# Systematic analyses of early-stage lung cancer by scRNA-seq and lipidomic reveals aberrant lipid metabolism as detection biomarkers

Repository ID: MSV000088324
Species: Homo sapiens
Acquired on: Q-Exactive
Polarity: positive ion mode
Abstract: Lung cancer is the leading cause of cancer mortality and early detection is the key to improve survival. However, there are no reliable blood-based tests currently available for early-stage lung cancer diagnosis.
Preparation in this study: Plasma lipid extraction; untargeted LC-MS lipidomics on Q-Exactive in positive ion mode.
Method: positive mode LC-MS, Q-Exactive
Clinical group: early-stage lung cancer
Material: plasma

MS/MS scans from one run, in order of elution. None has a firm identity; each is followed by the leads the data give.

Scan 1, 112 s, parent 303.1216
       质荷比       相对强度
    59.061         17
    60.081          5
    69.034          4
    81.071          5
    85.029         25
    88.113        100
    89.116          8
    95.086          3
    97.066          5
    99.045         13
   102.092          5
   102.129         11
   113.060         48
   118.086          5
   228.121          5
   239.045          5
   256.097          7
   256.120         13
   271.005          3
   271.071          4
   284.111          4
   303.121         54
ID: Ion formula probably C15H20NaO5+. Another ion of the same compound would help confirm this. Some main peaks are unassigned, so the spectrum may be mixed.

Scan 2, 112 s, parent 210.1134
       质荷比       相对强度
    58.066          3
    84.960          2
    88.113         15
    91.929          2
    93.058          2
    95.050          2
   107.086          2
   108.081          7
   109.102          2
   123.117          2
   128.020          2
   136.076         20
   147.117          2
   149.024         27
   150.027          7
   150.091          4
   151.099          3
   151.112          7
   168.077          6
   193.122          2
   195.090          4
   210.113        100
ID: Ion formula probably C11H16NO3+.

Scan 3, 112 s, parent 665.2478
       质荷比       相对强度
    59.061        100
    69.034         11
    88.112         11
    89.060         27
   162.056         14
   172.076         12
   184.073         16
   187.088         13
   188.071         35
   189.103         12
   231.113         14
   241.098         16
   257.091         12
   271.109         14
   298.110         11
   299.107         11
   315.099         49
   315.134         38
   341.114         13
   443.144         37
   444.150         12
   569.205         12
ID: Small ions: 89.060 C4H9O2+, 88.112 C5H14N+, 59.061 C2H7N2+. No formula scored well. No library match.

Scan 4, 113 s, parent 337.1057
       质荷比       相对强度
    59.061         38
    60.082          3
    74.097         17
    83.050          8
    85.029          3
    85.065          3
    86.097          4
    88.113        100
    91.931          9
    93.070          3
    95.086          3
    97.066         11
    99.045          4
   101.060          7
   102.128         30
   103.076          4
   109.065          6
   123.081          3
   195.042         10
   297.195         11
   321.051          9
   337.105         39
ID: Ion formula probably C15H22KO6+. Another ion of the same compound would help confirm this. Some main peaks are unassigned, so the spectrum may be mixed.

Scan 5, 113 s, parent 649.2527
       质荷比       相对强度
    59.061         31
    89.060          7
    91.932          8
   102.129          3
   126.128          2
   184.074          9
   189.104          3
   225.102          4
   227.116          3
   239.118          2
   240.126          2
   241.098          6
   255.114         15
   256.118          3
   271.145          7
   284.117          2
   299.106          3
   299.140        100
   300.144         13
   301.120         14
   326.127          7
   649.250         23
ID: Ion formula probably C33H37N4O10+. Another ion of the same compound would help confirm this.
Fragment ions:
- m/z 59.061 C2H7N2+
- m/z 89.060 C4H9O2+
- m/z 184.074 C7H10N3O3+
- m/z 241.098 C14H13N2O2+
- m/z 255.114 C15H15N2O2+
- m/z 271.145 C16H19N2O2+
- m/z 299.140 C17H19N2O3+
- m/z 301.120 C16H17N2O4+
- m/z 326.127 C15H20NO7+
- m/z 649.250 C33H37N4O10+ precursor

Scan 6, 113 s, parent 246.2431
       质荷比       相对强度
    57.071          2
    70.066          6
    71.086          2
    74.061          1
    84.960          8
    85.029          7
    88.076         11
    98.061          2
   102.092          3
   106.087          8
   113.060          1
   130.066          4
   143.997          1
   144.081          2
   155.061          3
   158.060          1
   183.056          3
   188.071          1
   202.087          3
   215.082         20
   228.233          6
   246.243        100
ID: The ion is C14H32NO2+.

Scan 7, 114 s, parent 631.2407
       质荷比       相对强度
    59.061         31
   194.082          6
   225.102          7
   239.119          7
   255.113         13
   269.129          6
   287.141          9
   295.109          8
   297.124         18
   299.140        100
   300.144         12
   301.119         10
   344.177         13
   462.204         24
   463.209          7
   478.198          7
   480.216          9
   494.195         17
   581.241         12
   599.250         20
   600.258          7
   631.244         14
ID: C33H35N4O9+; most likely C33H34N4O9 as [M+H]+. No structure assigned. Class: Tetrapyrroles and derivatives.
Fragment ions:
- m/z 59.061 C2H7N2+
- m/z 194.082 C10H12NO3+
- m/z 225.102 C14H13N2O+
- m/z 239.119 C15H15N2O+
- m/z 255.113 C15H15N2O2+
- m/z 269.129 C16H17N2O2+
- m/z 287.141 C16H19N2O3+
- m/z 295.109 C17H15N2O3+
- m/z 297.124 C17H17N2O3+
- m/z 299.140 C17H19N2O3+
- m/z 301.119 C16H17N2O4+
- m/z 344.177 C22H22N3O+
- m/z 462.204 C26H28N3O5+
- m/z 478.198 C26H28N3O6+
- m/z 631.244 C33H35N4O9+ precursor

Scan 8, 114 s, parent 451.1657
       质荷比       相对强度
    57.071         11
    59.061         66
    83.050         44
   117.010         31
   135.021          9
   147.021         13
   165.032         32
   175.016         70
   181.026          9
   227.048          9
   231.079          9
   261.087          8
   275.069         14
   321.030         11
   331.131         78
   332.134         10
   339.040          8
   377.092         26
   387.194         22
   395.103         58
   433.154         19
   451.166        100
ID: Ion formula probably C19H33O8P2+.
Fragment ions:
- m/z 57.071 C4H9+
- m/z 83.050 C5H7O+
- m/z 135.021 C4H8O3P+
- m/z 147.021 C5H8O3P+
- m/z 165.032 C5H10O4P+
- m/z 175.016 C6H8O4P+
- m/z 181.026 C5H10O5P+
- m/z 227.048 C10H12O4P+
- m/z 231.079 C10H16O4P+
- m/z 321.030 C11H15O7P2+
- m/z 339.040 C11H17O8P2+
- m/z 377.092 C15H23O7P2+ (C4H10O lost)
- m/z 395.103 C15H25O8P2+ (C4H8 lost)
- m/z 433.154 C19H31O7P2+ (H2O lost)
- m/z 451.166 C19H33O8P2+ precursor

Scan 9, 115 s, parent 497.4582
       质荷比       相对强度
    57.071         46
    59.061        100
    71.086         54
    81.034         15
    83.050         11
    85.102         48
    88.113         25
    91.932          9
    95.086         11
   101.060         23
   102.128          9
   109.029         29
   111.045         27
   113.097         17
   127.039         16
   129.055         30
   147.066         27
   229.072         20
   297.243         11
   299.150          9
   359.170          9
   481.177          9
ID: The ion is C31H61O4+. Class: Fatty Acyls. A better scan would help confirm this.
Fragment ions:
- m/z 57.071 C4H9+
- m/z 71.086 C5H11+
- m/z 81.034 C5H5O+
- m/z 83.050 C5H7O+
- m/z 85.102 C6H13+
- m/z 95.086 C7H11+
- m/z 101.060 C5H9O2+
- m/z 109.029 C6H5O2+
- m/z 111.045 C6H7O2+
- m/z 113.097 C7H13O+
- m/z 127.039 C6H7O3+
- m/z 129.055 C6H9O3+
- m/z 147.066 C6H11O4+
- m/z 297.243 C18H33O3+

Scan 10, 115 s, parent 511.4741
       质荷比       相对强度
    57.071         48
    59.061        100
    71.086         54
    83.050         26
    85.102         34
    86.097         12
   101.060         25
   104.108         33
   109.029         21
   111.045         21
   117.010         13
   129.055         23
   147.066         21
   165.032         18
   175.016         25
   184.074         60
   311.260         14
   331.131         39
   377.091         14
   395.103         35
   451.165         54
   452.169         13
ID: Small ions: 104.108 C5H14NO+, 86.097 C5H12N+, 85.102 C6H13+, 71.086 C5H11+, 59.061 C2H7N2+, 57.071 C4H9+. No formula scored well. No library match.

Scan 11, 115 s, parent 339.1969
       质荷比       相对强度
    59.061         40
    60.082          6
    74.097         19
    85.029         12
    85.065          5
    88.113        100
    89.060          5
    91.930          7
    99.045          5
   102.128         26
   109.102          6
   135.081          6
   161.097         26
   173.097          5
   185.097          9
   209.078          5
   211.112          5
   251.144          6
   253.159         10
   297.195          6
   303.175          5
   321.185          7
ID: The ion is C22H27O3+. A better scan would help confirm this. Some main peaks are unassigned, so the spectrum may be mixed.

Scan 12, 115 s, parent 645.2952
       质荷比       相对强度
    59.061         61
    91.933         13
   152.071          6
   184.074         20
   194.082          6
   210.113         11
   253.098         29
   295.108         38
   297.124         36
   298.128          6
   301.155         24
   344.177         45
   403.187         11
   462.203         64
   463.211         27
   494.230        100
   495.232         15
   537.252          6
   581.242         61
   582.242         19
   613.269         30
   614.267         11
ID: C35H41N4O8+; most likely C35H40N4O8 as [M+H]+. No structure assigned.
Fragment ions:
- m/z 59.061 C2H7N2+
- m/z 152.071 C8H10NO2+
- m/z 194.082 C10H12NO3+
- m/z 210.113 C11H16NO3+
- m/z 253.098 C15H13N2O2+
- m/z 295.108 C17H15N2O3+
- m/z 344.177 C22H22N3O+
- m/z 494.230 C27H32N3O6+
- m/z 581.242 C33H33N4O6+ (C2H8O2 lost)
- m/z 613.269 C34H37N4O7+ (CH4O lost)
Possible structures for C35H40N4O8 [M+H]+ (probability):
- C=CC1=C(C)C(=C(OC)c2[nH]c(C(OC)c3[nH]c(C=C4NC(=O)C(C)=C4C=C)c(C)c3CCC(=O)O)c(CCC(=O)O)c2C)NC1=O: 19%
- something else: 81%

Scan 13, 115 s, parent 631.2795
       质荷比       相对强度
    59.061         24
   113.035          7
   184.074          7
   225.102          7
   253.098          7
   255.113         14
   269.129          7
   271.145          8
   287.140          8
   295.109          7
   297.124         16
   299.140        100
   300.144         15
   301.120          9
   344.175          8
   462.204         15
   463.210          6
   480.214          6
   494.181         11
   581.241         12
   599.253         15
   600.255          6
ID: C34H39N4O8+; most likely C34H38N4O8 as [M+H]+. No structure assigned. Class: Tetrapyrroles and derivatives.
Fragment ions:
- m/z 59.061 C2H7N2+
- m/z 113.035 C4H5N2O2+
- m/z 225.102 C14H13N2O+
- m/z 253.098 C15H13N2O2+
- m/z 255.113 C15H15N2O2+
- m/z 269.129 C16H17N2O2+
- m/z 271.145 C16H19N2O2+
- m/z 287.140 C16H19N2O3+
- m/z 295.109 C17H15N2O3+
- m/z 297.124 C17H17N2O3+
- m/z 299.140 C17H19N2O3+
- m/z 301.120 C16H17N2O4+
- m/z 462.204 C26H28N3O5+
- m/z 494.181 C27H28NO8+
- m/z 581.241 C33H33N4O6+ (CH6O2 lost)
- m/z 599.253 C33H35N4O7+ (CH4O lost)

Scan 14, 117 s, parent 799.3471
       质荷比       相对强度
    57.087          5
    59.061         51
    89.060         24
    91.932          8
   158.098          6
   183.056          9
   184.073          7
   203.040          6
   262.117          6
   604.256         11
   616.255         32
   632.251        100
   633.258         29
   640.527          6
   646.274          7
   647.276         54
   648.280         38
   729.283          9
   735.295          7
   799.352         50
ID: Small ions: 158.098 C11H12N+, 89.060 C4H9O2+, 59.061 C2H7N2+. No formula scored well. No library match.

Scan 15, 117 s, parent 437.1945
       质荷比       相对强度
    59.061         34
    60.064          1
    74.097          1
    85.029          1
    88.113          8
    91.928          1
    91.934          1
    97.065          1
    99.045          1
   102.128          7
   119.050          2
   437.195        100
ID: Small ions: 102.128 C6H16N+, 88.113 C5H14N+, 59.061 C2H7N2+. No formula scored well. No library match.

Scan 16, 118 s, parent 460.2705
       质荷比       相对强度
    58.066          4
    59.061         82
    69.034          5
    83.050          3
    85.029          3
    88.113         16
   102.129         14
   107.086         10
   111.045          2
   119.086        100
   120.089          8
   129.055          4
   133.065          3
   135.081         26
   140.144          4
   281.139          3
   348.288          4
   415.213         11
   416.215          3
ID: Precursor loses C2H7N to 415.213. Small ions: 107.086 C8H11+, 102.129 C6H16N+, 88.113 C5H14N+, 59.061 C2H7N2+. No formula scored well. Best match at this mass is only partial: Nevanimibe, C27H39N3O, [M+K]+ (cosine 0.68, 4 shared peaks).

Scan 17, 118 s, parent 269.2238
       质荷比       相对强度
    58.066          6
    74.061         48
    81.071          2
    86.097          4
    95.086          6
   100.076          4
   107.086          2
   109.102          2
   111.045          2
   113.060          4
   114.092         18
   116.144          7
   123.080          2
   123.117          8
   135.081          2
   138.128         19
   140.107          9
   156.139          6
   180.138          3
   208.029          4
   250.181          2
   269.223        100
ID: Small ions: 123.117 C9H15+, 116.144 C7H18N+, 95.086 C7H11+, 86.097 C5H12N+, 74.061 C3H8NO+, 58.066 C3H8N+. Tentative formulas, best first: C15H29N2O2+ (score 0.22, explains 93%). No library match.

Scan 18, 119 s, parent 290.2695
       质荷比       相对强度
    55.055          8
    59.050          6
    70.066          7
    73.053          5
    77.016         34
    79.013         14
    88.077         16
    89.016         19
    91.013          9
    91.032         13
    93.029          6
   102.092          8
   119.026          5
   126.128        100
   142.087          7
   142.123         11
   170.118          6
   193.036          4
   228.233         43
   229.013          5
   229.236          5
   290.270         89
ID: [M+H]+ of C16H35NO3; a weak lead is 2-[decyl-[2-(2-hydroxyethoxy)ethyl]amino]ethanol, CCCCCCCCCCN(CCO)CCOCCO or something close to it.
Fragment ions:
- m/z 55.055 C4H7+
- m/z 59.050 C3H7O+
- m/z 70.066 C4H8N+
- m/z 88.077 C4H10NO+
- m/z 102.092 C5H12NO+
- m/z 126.128 C8H16N+
- m/z 142.123 C8H16NO+
- m/z 228.233 C14H30NO+ (C2H6O2 lost)
- m/z 290.270 C16H36NO3+ precursor
Possible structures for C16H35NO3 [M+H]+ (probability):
- 2-[decyl-[2-(2-hydroxyethoxy)ethyl]amino]ethanol, CCCCCCCCCCN(CCO)CCOCCO: 62%
- something else: 38%

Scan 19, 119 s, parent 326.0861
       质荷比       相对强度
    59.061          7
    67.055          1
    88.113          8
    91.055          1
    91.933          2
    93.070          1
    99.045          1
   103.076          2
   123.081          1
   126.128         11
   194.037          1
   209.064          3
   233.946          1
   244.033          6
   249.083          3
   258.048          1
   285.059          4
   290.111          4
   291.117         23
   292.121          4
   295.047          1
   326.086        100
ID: [M+H]+ of C18H13ClFN3, probably Midazolam, Cc1ncc2n1-c1ccc(Cl)cc1C(c1ccccc1F)=NC2. Class: Benzodiazepines.
Fragment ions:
- m/z 59.061 C2H7N2+
- m/z 67.055 C5H7+
- m/z 91.055 C7H7+
- m/z 93.070 C7H9+
- m/z 244.033 C14H8ClFN+ (C4H6N2 lost)
- m/z 249.083 C16H10FN2+ (C2H4ClN lost)
- m/z 258.048 C15H10ClFN+ (C3H4N2 lost)
- m/z 285.059 C16H11ClFN2+ (C2H3N lost)
- m/z 290.111 C18H13FN3+ (HCl lost)
- m/z 295.047 C17H9ClFN2+ (CH5N lost)
- m/z 326.086 C18H14ClFN3+ precursor
Possible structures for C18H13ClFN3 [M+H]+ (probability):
- Midazolam, Cc1ncc2n1-c1ccc(Cl)cc1C(c1ccccc1F)=NC2: 89%
- something else: 11%

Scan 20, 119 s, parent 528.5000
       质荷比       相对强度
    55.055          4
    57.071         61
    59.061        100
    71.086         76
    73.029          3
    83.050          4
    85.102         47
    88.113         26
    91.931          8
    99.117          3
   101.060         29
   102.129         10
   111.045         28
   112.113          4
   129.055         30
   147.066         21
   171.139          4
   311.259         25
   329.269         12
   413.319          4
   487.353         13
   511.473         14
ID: The ion is C32H66NO4+. Class: Fatty Acyls.
Fragment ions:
- m/z 57.071 C4H9+
- m/z 71.086 C5H11+
- m/z 85.102 C6H13+
- m/z 101.060 C5H9O2+
- m/z 111.045 C6H7O2+
- m/z 129.055 C6H9O3+
- m/z 147.066 C6H11O4+
- m/z 171.139 C10H19O2+
- m/z 329.269 C19H37O4+
- m/z 511.473 C32H63O4+ (NH3 lost)

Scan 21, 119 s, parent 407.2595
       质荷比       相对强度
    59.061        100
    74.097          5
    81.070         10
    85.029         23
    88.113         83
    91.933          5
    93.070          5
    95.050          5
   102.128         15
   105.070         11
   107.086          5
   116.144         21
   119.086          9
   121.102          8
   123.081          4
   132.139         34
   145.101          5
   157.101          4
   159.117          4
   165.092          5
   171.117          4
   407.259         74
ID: Small ions: 132.139 C7H18NO+, 121.102 C9H13+, 116.144 C7H18N+, 105.070 C8H9+, 102.128 C6H16N+, 88.113 C5H14N+, 85.029 C4H5O2+, 81.070 C6H9+, 59.061 C2H7N2+. No formula scored well. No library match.

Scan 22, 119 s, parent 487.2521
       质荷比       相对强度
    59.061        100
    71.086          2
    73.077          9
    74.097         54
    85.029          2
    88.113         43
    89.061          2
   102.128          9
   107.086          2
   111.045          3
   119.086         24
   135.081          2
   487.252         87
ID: Small ions: 119.086 C9H11+, 102.128 C6H16N+, 88.113 C5H14N+, 74.097 C4H12N+, 73.077 C3H9N2+, 59.061 C2H7N2+. No formula scored well. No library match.
